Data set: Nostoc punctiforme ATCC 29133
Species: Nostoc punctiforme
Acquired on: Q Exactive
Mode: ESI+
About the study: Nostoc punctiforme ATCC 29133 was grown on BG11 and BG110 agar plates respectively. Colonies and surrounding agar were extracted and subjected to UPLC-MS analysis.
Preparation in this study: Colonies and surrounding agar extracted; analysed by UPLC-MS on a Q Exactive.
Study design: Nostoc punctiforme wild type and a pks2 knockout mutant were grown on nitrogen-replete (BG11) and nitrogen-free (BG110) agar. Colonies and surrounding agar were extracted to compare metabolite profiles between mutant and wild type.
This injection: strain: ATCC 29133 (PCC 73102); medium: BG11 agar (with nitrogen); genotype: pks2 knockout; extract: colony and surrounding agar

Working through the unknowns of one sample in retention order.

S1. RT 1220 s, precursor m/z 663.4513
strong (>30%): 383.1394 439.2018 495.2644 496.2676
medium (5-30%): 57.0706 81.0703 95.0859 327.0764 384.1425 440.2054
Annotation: Low-mass fragments fit 95.0859 C7H11+, 81.0703 C6H9+.

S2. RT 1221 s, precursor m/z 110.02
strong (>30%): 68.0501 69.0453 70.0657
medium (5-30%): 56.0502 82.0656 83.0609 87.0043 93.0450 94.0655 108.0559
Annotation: No confident match or formula.

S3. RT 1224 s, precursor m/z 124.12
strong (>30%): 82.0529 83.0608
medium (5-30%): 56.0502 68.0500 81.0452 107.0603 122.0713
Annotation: No annotation.

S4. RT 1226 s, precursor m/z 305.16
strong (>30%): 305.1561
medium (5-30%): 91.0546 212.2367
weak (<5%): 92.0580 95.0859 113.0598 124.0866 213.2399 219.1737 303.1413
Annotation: Low-mass fragments fit 113.0598 C6H9O2+, 95.0859 C7H11+, 91.0546 C7H7+. Possible markers: 91.0546 (benzyl or tropylium).

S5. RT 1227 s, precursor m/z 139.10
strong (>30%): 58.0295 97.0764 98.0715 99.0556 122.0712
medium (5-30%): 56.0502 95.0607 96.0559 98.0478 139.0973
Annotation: Low-mass fragments fit 98.0715 C4H8N3+, 97.0764 C5H9N2+, 96.0559 C4H6N3+, 95.0607 C5H7N2+.

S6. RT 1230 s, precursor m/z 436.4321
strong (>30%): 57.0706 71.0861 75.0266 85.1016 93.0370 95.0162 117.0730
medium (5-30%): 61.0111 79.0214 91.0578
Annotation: Low-mass fragments fit 85.1016 C6H13+, 71.0861 C5H11+.

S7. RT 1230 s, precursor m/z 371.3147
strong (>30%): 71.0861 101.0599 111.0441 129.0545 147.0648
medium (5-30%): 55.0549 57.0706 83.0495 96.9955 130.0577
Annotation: Low-mass fragments fit 129.0545 C6H9O3+, 111.0441 C6H7O2+, 101.0599 C5H9O2+, 83.0495 C5H7O+, 71.0861 C5H11+.

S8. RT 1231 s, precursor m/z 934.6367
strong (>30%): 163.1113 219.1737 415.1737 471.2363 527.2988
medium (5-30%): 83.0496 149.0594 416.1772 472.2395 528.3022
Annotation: Low-mass fragments fit 83.0496 C5H7O+.

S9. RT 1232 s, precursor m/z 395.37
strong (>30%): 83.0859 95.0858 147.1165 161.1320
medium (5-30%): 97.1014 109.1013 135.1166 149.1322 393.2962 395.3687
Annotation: Low-mass fragments fit 109.1013 C8H13+, 97.1014 C7H13+, 95.0858 C7H11+, 83.0859 C6H11+.

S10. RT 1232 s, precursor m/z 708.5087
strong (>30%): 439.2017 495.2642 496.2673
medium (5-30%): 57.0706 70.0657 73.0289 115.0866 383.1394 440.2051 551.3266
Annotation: Low-mass fragments fit 115.0866 C5H11N2O+, 73.0289 C3H5O2+, 70.0657 C4H8N+.

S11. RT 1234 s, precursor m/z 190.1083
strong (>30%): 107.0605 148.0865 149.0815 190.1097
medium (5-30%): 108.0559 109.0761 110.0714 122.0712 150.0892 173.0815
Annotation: Low-mass fragments fit 173.0815 C8H13O4+, 149.0815 C6H13O4+, 122.0712 C6H8N3+, 110.0714 C5H8N3+, 109.0761 C6H9N2+, 108.0559 C5H6N3+, 107.0605 C6H7N2+. Possible markers: 110.0714 (histidine immonium).

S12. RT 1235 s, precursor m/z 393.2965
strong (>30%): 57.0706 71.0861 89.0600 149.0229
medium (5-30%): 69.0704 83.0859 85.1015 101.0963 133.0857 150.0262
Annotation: Low-mass fragments fit 101.0963 C6H13O+, 89.0600 C4H9O2+, 85.1015 C6H13+, 83.0859 C6H11+, 71.0861 C5H11+, 69.0704 C5H9+, 57.0706 C4H9+. Possible markers: 89.0600 (polyethylene glycol unit).

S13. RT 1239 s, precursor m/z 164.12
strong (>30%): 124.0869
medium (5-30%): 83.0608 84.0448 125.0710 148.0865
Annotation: Low-mass fragments fit 124.0869 C6H10N3+, 83.0608 C4H7N2+.

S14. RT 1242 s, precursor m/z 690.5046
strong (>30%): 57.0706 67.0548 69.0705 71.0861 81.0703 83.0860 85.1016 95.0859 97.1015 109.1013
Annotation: Low-mass fragments fit 109.1013 C8H13+, 97.1015 C7H13+, 95.0859 C7H11+, 85.1016 C6H13+, 83.0860 C6H11+, 81.0703 C6H9+, 71.0861 C5H11+, 69.0705 C5H9+, 67.0548 C5H7+.

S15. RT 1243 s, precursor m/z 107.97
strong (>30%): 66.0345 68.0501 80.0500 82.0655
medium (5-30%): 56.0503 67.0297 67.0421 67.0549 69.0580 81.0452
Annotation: Not annotated.
